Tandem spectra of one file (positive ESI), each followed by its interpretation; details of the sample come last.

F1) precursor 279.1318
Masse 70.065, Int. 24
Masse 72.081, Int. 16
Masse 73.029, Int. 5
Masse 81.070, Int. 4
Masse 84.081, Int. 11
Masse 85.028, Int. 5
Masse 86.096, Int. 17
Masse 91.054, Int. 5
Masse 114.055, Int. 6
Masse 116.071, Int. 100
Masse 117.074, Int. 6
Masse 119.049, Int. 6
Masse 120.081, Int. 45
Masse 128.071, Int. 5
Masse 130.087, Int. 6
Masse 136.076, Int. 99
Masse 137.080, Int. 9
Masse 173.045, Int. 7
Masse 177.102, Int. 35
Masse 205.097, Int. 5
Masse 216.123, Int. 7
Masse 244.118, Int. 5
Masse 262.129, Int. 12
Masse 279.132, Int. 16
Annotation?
C14H19N2O4+; most likely C14H18N2O4 as [M+H]+. No structure assigned. A better scan would help confirm this. It comes off at 54 s.
Annotated peaks: m/z 279.132 C14H19N2O4+ (precursor) | m/z 205.097 C11H13N2O2+ | m/z 177.102 C10H13N2O+ | m/z 136.076 C8H10NO+ | m/z 130.087 C6H12NO2+ | m/z 128.071 C6H10NO2+ | m/z 120.081 C8H10N+ | m/z 119.049 C8H7O+ | m/z 116.071 C5H10NO2+ | m/z 114.055 C5H8NO2+ | m/z 91.054 C7H7+ | m/z 86.096 C5H12N+ | m/z 85.028 C4H5O2+ | m/z 84.081 C5H10N+ | m/z 81.070 C6H9+ | m/z 73.029 C3H5O2+ | m/z 72.081 C4H10N+ | m/z 70.065 C4H8N+
Ranked candidates for C14H18N2O4 [M+H]+: tyrosyl-proline, NC(Cc1ccc(O)cc1)C(=O)N1CCCC1C(=O)O (0.30) | prolyltyrosine, O=C(O)C(Cc1ccc(O)cc1)NC(=O)C1CCCN1 (0.03) | none of these (0.67)

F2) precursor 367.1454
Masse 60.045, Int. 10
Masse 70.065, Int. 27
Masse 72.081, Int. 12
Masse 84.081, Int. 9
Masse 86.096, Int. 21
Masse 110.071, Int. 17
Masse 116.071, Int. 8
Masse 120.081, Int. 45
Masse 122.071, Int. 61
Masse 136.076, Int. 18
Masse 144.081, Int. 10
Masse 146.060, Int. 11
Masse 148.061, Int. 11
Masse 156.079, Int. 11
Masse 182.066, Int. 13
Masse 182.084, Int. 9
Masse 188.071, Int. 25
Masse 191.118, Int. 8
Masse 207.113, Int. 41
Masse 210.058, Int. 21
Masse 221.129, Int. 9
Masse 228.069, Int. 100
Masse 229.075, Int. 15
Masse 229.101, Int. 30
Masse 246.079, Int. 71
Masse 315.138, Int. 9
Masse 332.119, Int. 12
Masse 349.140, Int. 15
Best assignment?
Reads as calcium adduct ion (CaC17H29NO3S+). It comes off at 49 s.

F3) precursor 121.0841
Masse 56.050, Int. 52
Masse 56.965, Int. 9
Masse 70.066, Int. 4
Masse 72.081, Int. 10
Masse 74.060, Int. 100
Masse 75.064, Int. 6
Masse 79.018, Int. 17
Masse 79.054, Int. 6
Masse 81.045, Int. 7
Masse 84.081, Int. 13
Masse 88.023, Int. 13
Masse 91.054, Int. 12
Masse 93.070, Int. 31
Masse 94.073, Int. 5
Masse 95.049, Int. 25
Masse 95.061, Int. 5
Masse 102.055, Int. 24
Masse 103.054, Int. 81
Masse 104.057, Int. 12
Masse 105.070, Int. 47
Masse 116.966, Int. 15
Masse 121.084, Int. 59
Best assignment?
Composition C8H10N+; not identified further. What was isolated is the M+1 isotope of that ion. It comes off at 56 s.

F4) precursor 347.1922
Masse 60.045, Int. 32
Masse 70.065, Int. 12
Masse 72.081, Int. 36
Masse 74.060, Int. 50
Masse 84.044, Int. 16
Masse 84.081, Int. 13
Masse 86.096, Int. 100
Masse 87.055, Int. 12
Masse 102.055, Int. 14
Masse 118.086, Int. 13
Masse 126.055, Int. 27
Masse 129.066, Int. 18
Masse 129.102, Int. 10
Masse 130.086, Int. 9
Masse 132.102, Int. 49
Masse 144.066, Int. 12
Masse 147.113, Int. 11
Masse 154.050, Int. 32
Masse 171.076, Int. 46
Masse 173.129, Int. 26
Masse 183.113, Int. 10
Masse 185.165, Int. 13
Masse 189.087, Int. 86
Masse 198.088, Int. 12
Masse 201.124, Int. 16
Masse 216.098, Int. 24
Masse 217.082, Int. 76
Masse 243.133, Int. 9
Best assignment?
C14H27N4O6+; most likely C14H26N4O6 as [M+H]+. No structure assigned. It comes off at 54 s.
Annotated peaks: m/z 243.133 C11H19N2O4+ | m/z 217.082 C8H13N2O5+ | m/z 216.098 C8H14N3O4+ | m/z 201.124 C9H17N2O3+ | m/z 198.088 C8H12N3O3+ | m/z 189.087 C7H13N2O4+ | m/z 185.165 C10H21N2O+ | m/z 183.113 C9H15N2O2+ | m/z 173.129 C8H17N2O2+ | m/z 171.076 C7H11N2O3+ | m/z 154.050 C7H8NO3+ | m/z 147.113 C6H15N2O2+ | m/z 144.066 C6H10NO3+ | m/z 132.102 C6H14NO2+ | m/z 130.086 C6H12NO2+ | m/z 129.102 C6H13N2O+ | m/z 129.066 C5H9N2O2+ | m/z 126.055 C6H8NO2+ | m/z 118.086 C5H12NO2+ | m/z 102.055 C4H8NO2+ | m/z 87.055 C3H7N2O+ | m/z 86.096 C5H12N+ | m/z 84.081 C5H10N+ | m/z 84.044 C4H6NO+ | m/z 74.060 C3H8NO+ | m/z 72.081 C4H10N+ | m/z 70.065 C4H8N+ | m/z 60.045 C2H6NO+

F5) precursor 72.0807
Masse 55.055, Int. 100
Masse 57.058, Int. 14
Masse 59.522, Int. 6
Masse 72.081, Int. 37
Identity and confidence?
Composition C4H10N+; not identified further. It comes off at 56 s.
Annotated peaks: m/z 72.081 C4H10N+ (precursor) | m/z 55.055 C4H7+

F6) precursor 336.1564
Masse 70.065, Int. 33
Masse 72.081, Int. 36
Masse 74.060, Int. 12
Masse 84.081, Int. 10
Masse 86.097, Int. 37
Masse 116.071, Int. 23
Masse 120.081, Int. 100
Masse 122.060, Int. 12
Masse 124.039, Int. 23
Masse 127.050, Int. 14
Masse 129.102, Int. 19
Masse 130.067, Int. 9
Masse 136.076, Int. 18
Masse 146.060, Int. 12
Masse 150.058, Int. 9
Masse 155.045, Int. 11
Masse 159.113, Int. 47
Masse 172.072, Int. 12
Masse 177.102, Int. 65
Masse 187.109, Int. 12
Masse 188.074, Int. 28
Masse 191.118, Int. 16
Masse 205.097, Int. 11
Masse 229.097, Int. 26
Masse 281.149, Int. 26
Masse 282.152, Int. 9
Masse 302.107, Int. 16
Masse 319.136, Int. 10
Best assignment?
[M+H]+ of C13H25N3O5S; a weak lead is Ser-Val-Met, CSCCC(NC(=O)C(NC(=O)C(N)CO)C(C)C)C(=O)O or something close to it. It comes off at 55 s.
Annotated peaks: m/z 205.097 C11H13N2O2+ | m/z 191.118 C11H15N2O+ | m/z 188.074 C8H14NO2S+ | m/z 187.109 C8H15N2O3+ | m/z 177.102 C10H13N2O+ | m/z 172.072 C6H10N3O3+ | m/z 159.113 C7H15N2O2+ | m/z 155.045 C6H7N2O3+ | m/z 150.058 C5H12NO2S+ | m/z 146.060 C9H8NO+ | m/z 136.076 C8H10NO+ | m/z 129.102 C6H13N2O+ | m/z 127.050 C5H7N2O2+ | m/z 124.039 C6H6NO2+ | m/z 122.060 C7H8NO+ | m/z 120.081 C8H10N+ | m/z 116.071 C5H10NO2+ | m/z 86.097 C5H12N+ | m/z 84.081 C5H10N+ | m/z 74.060 C3H8NO+ | m/z 72.081 C4H10N+ | m/z 70.065 C4H8N+
Ranked candidates for C13H25N3O5S [M+H]+: Ser-Val-Met, CSCCC(NC(=O)C(NC(=O)C(N)CO)C(C)C)C(=O)O (0.53) | none of these (0.47)

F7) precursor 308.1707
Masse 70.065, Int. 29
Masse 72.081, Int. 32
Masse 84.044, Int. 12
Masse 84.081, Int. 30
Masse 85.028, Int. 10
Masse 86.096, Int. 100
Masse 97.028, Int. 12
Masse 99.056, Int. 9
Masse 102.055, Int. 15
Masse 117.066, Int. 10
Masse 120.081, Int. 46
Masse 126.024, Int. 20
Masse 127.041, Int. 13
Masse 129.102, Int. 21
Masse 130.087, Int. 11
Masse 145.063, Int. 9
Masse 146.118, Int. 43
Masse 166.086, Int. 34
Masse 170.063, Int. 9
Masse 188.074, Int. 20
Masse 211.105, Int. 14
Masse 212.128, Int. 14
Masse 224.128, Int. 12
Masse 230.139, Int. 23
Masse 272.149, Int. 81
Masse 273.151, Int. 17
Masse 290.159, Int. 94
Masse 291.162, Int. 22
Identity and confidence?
Ion formula probably C13H26NO7+. It comes off at 55 s.
Annotated peaks: m/z 290.159 C13H24NO6+ | m/z 272.149 C13H22NO5+ | m/z 230.139 C11H20NO4+ | m/z 224.128 C12H18NO3+ | m/z 212.128 C11H18NO3+ | m/z 166.086 C9H12NO2+ | m/z 146.118 C7H16NO2+ | m/z 130.087 C6H12NO2+ | m/z 127.041 C9H5N+• | m/z 120.081 C8H10N+ | m/z 102.055 C4H8NO2+ | m/z 97.028 C5H5O2+ | m/z 86.096 C5H12N+ | m/z 85.028 C4H5O2+ | m/z 84.081 C5H10N+ | m/z 84.044 C4H6NO+ | m/z 72.081 C4H10N+ | m/z 70.065 C4H8N+

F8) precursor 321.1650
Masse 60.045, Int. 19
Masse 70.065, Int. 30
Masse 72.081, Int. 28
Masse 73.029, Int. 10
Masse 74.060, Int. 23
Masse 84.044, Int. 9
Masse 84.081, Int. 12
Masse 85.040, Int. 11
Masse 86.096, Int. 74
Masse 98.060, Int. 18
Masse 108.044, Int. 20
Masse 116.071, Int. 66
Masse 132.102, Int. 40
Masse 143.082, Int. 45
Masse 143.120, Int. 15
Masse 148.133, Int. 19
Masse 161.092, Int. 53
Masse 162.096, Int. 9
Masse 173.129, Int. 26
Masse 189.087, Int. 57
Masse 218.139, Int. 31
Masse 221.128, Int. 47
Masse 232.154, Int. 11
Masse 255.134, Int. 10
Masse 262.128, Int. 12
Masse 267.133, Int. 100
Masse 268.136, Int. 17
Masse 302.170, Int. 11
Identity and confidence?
C13H25N2O7+; most likely C13H24N2O7 as [M+H]+. No structure assigned. It comes off at 50 s.
Annotated peaks: m/z 267.133 C13H19N2O4+ | m/z 262.128 C11H20NO6+ | m/z 255.134 C12H19N2O4+ | m/z 232.154 C11H22NO4+ | m/z 221.128 C12H17N2O2+ | m/z 218.139 C10H20NO4+ | m/z 189.087 C7H13N2O4+ | m/z 173.129 C8H17N2O2+ | m/z 161.092 C6H13N2O3+ | m/z 148.133 C7H18NO2+ | m/z 143.082 C6H11N2O2+ | m/z 132.102 C6H14NO2+ | m/z 116.071 C5H10NO2+ | m/z 108.044 C6H6NO+ | m/z 98.060 C5H8NO+ | m/z 86.096 C5H12N+ | m/z 85.040 C3H5N2O+ | m/z 84.081 C5H10N+ | m/z 84.044 C4H6NO+ | m/z 74.060 C3H8NO+ | m/z 73.029 C3H5O2+ | m/z 72.081 C4H10N+ | m/z 70.065 C4H8N+ | m/z 60.045 C2H6NO+

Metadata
Species: Mus musculus
Acquired on: Q-Exactive
Study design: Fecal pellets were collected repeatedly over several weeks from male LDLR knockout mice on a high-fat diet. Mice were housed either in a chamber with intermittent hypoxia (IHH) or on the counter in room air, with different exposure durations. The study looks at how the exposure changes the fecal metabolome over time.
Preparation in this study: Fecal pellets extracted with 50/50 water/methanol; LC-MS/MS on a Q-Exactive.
Run details: latitude and longitude as deposited: 32.84 N, 117.26 W; time: collection 13; medium: high-fat diet; genotype: LDLR knockout; cage: 2; setting: In chamber; dose: 8 weeks; treatment: intermittent hypoxia (IHH); material: feces; extract: 50/50 water/methanol
Data set: Mouse Fecal Metabolites
